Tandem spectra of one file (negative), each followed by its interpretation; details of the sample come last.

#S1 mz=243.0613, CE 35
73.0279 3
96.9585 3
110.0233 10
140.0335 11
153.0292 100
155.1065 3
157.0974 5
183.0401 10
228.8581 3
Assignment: Best structure, with high confidence: Pseudouridine, O=c1[nH]cc(C2OC(CO)C(O)C2O)c(=O)[nH]1 (C9H12N2O6, [M-H]-). RT 339 s.

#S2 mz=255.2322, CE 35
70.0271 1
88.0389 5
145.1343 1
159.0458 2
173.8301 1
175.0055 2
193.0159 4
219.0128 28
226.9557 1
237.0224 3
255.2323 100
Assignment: Likely formula C16H32O2 ([M-H]-, ion C16H31O2-). RT 352 s.

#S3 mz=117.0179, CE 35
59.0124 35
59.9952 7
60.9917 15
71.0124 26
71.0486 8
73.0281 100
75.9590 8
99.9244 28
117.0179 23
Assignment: Mass differences fit CO2 to 73.0281. The spectrum may be mixed. RT 349 s.

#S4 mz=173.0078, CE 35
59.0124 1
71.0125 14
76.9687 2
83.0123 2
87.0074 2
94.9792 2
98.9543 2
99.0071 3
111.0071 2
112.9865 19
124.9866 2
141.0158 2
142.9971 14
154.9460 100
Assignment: Tentative composition C6H5O6-. A better scan would help confirm this. Some main peaks are unassigned, so the spectrum may be mixed. The spectrum may be mixed. RT 345 s.

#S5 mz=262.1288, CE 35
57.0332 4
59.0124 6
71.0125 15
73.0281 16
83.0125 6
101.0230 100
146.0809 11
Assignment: No confident match or formula. RT 367 s.

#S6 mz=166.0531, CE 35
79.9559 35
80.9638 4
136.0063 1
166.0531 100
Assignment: Likely inorganic or metal-containing ion. A better scan would help confirm this. RT 355 s.

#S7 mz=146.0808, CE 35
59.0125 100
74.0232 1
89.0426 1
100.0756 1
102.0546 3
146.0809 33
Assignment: Ion formula C6H12NO3-; adduct and structure open. A better scan would help confirm this. RT 370 s.

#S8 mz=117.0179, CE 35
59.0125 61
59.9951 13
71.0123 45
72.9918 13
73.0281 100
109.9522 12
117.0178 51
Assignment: Mass differences fit CO2 to 73.0281, CH2O2 to 71.0123. RT 373 s.

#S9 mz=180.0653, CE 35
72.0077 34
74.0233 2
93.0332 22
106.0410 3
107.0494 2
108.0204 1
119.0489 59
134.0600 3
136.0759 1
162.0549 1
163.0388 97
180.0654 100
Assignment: Tentative composition C9H10NO3-. The call may need more than this one scan. RT 358 s.

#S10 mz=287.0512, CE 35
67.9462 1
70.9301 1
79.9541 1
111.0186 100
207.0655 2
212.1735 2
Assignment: Tentative composition C10H11N2O8-. RT 362 s.

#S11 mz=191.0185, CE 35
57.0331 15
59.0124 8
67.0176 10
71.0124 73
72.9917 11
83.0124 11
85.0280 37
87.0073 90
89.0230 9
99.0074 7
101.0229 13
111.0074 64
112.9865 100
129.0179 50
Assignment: Tentative composition C6H7O7-. A better scan would help confirm this. RT 352 s.

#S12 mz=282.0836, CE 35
107.0347 1
126.0299 1
133.0141 8 C4H5O5- (C6H7N5 lost)
150.0407 100 C4H8NO5- (C6H4N4 lost)
282.0836 5 precursor
Assignment: [M-H]- of C10H13N5O5; best candidate, uncertain: Guanosine, Nc1nc2c(ncn2C2OC(CO)C(O)C2O)c(=O)[nH]1. Likely class: Purine nucleosides. RT 343 s.
Structure candidates for C10H13N5O5 [M-H]-, most likely first: Guanosine, Nc1nc2c(ncn2C2OC(CO)C(O)C2O)c(=O)[nH]1 0.65; Crotonoside, Nc1nc(O)nc2c1ncn2C1OC(CO)C(O)C1O 0.06; not listed 0.29

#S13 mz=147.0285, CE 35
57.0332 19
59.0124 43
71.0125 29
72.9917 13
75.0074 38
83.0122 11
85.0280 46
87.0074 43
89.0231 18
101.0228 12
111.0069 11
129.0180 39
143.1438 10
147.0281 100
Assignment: Mass differences fit H2O to 129.0180, CH2O2 to 101.0228, C2H4O2 to 87.0074, CH2O2 + H2O to 83.0122. RT 346 s.

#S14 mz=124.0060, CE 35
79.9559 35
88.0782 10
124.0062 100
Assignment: Likely inorganic or metal-containing ion. A better scan would help confirm this. The spectrum may be mixed. RT 358 s.

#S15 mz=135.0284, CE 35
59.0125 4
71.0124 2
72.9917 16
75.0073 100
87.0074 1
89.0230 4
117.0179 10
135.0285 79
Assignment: Ion formula C4H7O5-; adduct and structure open. RT 364 s.

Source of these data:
Sample origin: Mus musculus
Mass spectrometer: Thermo Q Exactive Orbitrap
Sample: material: placenta; genotype: wild type; method: HILIC, polarity switching, 13C-glucose tracing; chromatography: HILIC; SeQuant ZIC-HILIC (150 x 2.1mm,5um)
Title: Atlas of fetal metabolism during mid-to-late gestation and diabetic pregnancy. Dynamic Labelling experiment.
